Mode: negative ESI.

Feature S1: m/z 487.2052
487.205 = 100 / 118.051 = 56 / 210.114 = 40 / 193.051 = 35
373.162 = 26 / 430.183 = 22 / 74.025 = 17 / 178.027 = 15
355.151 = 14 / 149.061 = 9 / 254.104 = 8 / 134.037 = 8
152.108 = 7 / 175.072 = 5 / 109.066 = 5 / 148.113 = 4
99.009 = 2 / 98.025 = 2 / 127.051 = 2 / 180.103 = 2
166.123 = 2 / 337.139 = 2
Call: Low-mass fragments fit 152.108 C9H14NO-, 148.113 C10H14N-, 118.051 C4H8NO3-, 109.066 C7H9O-, 74.025 C2H4NO2-. Collision energy 27.5.

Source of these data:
Study organism: Astragalus membranaceus
Acquired on: Q Exactive
Dataset: Reference metabolome of Astragalus membranaceus, several tissues, redundant spectra removed
